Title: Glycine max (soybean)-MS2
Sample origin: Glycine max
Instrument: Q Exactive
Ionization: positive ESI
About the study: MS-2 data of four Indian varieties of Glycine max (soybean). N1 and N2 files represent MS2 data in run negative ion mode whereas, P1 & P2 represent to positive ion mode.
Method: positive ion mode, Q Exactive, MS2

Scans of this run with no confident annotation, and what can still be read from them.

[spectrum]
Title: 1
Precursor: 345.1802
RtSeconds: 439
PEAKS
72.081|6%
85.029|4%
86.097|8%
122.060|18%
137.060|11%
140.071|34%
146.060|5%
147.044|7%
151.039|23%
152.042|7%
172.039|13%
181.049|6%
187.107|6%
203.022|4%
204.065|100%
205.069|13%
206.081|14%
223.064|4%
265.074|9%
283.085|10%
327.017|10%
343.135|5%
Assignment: Ion formula probably C19H25N2O4+. This spectrum alone may not be enough to confirm it.

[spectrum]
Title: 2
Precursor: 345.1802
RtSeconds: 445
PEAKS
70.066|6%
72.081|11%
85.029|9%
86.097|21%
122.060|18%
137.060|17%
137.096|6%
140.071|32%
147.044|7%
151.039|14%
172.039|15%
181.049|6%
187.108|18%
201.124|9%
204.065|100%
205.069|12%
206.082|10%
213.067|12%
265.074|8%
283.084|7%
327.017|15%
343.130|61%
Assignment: Ion formula probably C19H25N2O4+. This spectrum alone may not be enough to confirm it.

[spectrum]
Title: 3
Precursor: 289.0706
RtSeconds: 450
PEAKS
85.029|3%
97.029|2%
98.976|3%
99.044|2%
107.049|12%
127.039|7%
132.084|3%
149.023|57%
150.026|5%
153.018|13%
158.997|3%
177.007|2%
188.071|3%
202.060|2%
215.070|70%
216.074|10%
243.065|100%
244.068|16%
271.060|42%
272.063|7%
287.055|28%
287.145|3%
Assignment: Likely Dihydrokaempferol, O=C1c2c(O)cc(O)cc2OC(c2ccc(O)cc2)C1O (C15H12O6, [M+H]+). Class: Flavonoids.
Structure candidates for C15H12O6 [M+H]+, most likely first: 71% Dihydrokaempferol, O=C1c2c(O)cc(O)cc2OC(c2ccc(O)cc2)C1O | 29% not listed

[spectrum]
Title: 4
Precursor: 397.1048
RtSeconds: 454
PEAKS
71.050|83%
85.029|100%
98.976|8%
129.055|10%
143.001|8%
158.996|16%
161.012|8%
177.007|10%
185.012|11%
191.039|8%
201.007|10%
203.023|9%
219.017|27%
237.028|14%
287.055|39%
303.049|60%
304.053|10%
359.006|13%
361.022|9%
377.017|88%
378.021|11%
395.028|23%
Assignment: Likely metal adduct ion.

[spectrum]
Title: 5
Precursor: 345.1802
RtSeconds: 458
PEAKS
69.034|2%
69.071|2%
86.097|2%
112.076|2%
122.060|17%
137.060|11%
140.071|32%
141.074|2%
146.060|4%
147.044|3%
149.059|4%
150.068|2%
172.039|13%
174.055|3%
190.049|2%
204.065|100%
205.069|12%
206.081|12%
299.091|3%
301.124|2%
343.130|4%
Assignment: Ion formula probably C19H25N2O4+. This spectrum alone may not be enough to confirm it.

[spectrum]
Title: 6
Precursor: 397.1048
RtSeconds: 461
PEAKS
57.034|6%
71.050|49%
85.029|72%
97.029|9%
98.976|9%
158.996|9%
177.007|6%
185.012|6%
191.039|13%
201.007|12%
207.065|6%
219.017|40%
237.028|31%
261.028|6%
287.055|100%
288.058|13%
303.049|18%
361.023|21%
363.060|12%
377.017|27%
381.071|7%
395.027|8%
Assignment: Likely metal adduct ion.

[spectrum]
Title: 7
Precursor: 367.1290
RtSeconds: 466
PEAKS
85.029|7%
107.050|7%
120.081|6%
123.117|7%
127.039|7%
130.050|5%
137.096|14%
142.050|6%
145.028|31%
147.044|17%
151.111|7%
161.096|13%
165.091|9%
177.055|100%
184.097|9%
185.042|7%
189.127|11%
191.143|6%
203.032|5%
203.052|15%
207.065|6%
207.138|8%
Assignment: Ion formula probably C20H19N2O5+.

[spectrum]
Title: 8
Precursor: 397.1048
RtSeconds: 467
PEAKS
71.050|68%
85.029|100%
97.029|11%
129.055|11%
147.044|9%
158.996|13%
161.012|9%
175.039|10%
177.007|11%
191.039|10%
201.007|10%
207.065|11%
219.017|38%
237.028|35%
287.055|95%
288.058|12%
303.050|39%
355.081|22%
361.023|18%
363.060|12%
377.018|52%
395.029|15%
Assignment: Likely metal adduct ion.
